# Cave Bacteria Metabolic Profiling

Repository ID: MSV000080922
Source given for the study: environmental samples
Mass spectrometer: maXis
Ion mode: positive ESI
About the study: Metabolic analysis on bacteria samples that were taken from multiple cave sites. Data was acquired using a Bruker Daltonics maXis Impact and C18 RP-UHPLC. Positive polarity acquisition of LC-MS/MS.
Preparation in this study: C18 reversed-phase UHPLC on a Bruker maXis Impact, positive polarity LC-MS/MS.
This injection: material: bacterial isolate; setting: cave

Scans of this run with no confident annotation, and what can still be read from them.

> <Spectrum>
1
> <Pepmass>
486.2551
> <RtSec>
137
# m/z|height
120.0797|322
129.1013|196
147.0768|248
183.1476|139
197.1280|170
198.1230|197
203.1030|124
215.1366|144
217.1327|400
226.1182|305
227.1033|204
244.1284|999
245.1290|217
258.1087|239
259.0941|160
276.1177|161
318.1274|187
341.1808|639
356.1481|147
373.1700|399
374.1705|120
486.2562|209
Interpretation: Ion C21H36N5O8+, likely [M+H]+ of C21H35N5O8; structure open. This scan alone may not settle the call.
Peak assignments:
486.2562: precursor
373.1700: C15H25N4O7+
341.1808: C15H25N4O5+
318.1274: C12H20N3O7+
258.1087: C10H16N3O5+
244.1284: C10H18N3O4+
227.1033: C10H15N2O4+
226.1182: C10H16N3O3+
217.1327: C13H17N2O+
203.1030: C8H15N2O4+
198.1230: C9H16N3O2+
197.1280: C10H17N2O2+
147.0768: C5H11N2O3+
129.1013: C6H13N2O+
120.0797: C8H10N+

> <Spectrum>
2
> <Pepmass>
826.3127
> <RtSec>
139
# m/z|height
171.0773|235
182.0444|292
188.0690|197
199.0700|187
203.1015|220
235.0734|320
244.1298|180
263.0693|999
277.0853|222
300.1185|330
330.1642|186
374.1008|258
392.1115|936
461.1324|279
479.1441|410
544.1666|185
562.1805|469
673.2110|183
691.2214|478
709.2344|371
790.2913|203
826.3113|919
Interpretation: Ion C31H52N7O17S+, likely [M+H]+ of C31H51N7O17S; structure open.
Peak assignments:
826.3113: precursor
790.2913: C31H48N7O15S+ loss of 2 H2O
203.1015: C8H15N2O4+
171.0773: C7H11N2O3+
Structure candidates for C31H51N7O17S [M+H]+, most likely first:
CC(C)C(NC(=O)C(CCC(=O)O)NC(=O)C(NC(=O)C(CO)NC(=O)C(CCC(=O)O)NC(=O)C(CCS(C)=O)NC(=O)C(N)CC(=O)O)C(C)O)C(=O)O (in silico): 0.10
something else: 0.90

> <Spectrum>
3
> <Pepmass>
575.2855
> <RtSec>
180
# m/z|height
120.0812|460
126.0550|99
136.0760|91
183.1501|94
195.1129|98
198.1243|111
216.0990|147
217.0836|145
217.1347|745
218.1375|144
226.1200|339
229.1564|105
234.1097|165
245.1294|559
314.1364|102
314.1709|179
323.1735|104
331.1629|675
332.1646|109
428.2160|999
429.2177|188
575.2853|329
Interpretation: Likely NC(=O)CCC(NC(=O)C1CCCN1C(=O)C1CCCN1C(=O)C(N)Cc1ccccc1)C(=O)NC(CO)C(=O)O or a close isomer (C27H38N6O8, [M+H]+). Class: Polypeptides.
Peak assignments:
575.2853: precursor
245.1294: C14H17N2O2+
234.1097: C8H16N3O5+
226.1200: C10H16N3O3+
217.1347: C13H17N2O+
216.0990: C8H14N3O4+
198.1243: C9H16N3O2+
195.1129: C10H15N2O2+
183.1501: C10H19N2O+
136.0760: C8H10NO+
126.0550: C6H8NO2+
120.0812: C8H10N+
Structure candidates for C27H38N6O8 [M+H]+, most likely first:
NC(=O)CCC(NC(=O)C1CCCN1C(=O)C1CCCN1C(=O)C(N)Cc1ccccc1)C(=O)NC(CO)C(=O)O: 0.75
something else: 0.25
